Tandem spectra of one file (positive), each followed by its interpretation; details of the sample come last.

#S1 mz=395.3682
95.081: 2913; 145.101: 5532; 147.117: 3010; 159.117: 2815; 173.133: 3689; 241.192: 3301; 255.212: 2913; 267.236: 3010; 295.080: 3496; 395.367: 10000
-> Tentative composition C29H47+. A better scan would help confirm this. Some main peaks are unassigned, so the spectrum may be mixed. Retention time: 8.4 min.

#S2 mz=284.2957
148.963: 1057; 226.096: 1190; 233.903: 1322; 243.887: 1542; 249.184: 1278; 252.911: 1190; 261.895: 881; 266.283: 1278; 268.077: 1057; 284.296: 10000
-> Tentative composition C18H38NO+. A better scan would help confirm this. Retention time: 8.5 min.

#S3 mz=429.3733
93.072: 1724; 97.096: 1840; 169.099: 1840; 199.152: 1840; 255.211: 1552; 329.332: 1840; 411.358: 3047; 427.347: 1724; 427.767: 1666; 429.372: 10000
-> Main product ions: 411.358 C29H47O+, 255.211 C19H27+. Tentative composition C29H49O2+. Some main peaks are unassigned, so the spectrum may be mixed. Retention time: 8.6 min.

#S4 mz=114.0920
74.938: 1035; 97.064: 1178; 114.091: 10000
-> Tentative composition C6H12NO+. Retention time: 8.7 min.

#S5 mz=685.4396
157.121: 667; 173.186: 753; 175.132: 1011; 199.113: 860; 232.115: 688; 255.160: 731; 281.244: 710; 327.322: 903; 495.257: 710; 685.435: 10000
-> Tentative composition C42H63NaO4P+. Another ion of the same compound would help confirm this. Retention time: 8.8 min.

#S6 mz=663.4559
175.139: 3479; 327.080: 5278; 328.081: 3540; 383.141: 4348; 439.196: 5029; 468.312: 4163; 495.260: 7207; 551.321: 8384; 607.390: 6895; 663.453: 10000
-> Tentative composition C42H64O4P+. A better scan would help confirm this. Retention time: 8.8 min.

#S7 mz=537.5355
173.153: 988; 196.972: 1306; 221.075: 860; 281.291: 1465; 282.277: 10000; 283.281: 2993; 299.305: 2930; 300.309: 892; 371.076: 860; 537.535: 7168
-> Tentative composition C34H69N2O2+. Retention time: 8.9 min.
Structure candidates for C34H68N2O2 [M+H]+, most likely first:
- N-[2-(hexadecanoylamino)ethyl]hexadecanamide, CCCCCCCCCCCCCCCC(=O)NCCNC(=O)CCCCCCCCCCCCCCC, p=20%
- 2-hexyl-N-[2-(2-hexyldecanoylamino)ethyl]decanamide, CCCCCCCCC(CCCCCC)C(=O)NCCNC(=O)C(CCCCCC)CCCCCCCC, p=4%
- not listed, p=76%

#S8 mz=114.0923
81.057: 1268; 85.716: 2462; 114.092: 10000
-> Ion formula C6H12NO+; adduct and structure open. A better scan would help confirm this. Retention time: 8.9 min.

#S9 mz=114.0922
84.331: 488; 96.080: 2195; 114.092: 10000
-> C6H12NO+; most likely C6H11NO as [M+H]+. No structure assigned. A better scan would help confirm this. Retention time: 8.9 min.

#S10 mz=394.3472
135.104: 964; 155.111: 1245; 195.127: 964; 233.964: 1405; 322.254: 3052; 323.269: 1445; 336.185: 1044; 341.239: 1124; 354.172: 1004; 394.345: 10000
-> Tentative composition C28H44N+. A better scan would help confirm this. Retention time: 9.0 min.

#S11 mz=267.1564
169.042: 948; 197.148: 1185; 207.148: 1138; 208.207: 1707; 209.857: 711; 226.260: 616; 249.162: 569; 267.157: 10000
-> Tentative composition C15H23O4+. A better scan would help confirm this. Retention time: 9.1 min.

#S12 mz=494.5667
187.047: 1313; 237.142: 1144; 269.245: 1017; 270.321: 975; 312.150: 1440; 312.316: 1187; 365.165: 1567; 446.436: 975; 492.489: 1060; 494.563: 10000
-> Tentative composition C34H72N+. A better scan would help confirm this. Retention time: 9.1 min.

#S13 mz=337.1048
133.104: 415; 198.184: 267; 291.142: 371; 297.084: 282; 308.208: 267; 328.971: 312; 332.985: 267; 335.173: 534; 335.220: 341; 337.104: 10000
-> Ion formula C18H18NaO5+; adduct and structure open. Another ion of the same compound would help confirm this. Retention time: 9.1 min.

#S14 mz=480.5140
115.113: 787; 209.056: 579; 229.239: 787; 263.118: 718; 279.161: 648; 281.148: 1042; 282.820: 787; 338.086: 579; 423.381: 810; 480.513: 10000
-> Tentative composition C32H66NO+. A better scan would help confirm this. Retention time: 9.1 min.

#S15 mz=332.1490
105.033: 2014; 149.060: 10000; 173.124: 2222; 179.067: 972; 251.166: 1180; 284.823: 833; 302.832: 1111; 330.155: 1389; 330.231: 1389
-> Tentative composition C18H22NO5+. Retention time: 9.2 min.
Structure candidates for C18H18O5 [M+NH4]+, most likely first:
- Diethylene glycol dibenzoate, O=C(OCCOCCOC(=O)c1ccccc1)c1ccccc1, p=23%
- not listed, p=77%

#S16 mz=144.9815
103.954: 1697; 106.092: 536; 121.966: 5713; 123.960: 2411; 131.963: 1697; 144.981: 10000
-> Likely inorganic or metal-containing ion. Retention time: 9.3 min.

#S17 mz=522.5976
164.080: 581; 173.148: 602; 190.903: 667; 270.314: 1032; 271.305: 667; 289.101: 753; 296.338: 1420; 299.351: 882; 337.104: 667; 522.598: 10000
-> Tentative composition C36H76N+. Retention time: 9.5 min.

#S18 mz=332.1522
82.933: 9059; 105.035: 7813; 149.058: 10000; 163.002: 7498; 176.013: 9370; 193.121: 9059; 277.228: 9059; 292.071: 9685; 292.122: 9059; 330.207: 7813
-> Tentative composition C18H22NO5+. A better scan would help confirm this. Retention time: 9.6 min.

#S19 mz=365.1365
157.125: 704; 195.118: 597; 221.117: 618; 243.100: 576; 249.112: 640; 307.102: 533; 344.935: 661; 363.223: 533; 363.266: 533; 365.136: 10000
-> Tentative composition C20H22NaO5+. Another ion of the same compound would help confirm this. Retention time: 9.6 min.

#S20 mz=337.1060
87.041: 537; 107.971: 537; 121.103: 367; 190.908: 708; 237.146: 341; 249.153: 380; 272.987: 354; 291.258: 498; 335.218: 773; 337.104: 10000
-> Tentative composition C18H18NaO5+. Another ion of the same compound would help confirm this. Retention time: 9.6 min.

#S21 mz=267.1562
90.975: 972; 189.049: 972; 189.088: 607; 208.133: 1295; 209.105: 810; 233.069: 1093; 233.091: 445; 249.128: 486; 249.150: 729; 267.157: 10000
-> Tentative composition C13H24NaO4+. A better scan would help confirm this. Retention time: 9.7 min.

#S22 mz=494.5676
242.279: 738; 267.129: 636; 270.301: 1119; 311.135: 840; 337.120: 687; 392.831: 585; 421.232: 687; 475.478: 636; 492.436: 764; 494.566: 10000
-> Tentative composition C34H72N+. A better scan would help confirm this. Retention time: 9.7 min.

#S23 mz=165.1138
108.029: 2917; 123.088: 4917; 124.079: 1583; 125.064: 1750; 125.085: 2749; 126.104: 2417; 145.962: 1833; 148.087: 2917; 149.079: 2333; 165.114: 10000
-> Tentative composition C8H13N4+. A better scan would help confirm this. Retention time: 10.0 min.

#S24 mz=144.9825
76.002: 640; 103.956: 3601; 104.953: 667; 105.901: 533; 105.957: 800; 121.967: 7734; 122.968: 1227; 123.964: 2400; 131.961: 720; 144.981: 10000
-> Likely inorganic or metal-containing ion. Retention time: 10.0 min.

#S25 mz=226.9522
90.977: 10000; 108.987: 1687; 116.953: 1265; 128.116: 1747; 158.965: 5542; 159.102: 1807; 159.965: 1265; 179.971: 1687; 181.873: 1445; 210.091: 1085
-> Likely salt cluster ion: C3HO4F3Na3+. A better scan would help confirm this. Retention time: 10.0 min.

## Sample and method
Organism: Homo sapiens
Mass spectrometer: maXis
Study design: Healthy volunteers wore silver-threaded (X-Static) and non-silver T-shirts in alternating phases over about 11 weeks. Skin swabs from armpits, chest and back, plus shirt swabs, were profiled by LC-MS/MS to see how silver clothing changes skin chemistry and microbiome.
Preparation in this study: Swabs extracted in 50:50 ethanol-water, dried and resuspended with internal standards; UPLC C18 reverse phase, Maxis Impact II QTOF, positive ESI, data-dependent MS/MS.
Sample metadata: clinical group: healthy; method: reverse phase C18, positive ESI, Maxis Impact II; material: skin swab, armpit; time: Week 11
Data set: Lululemon clothes study
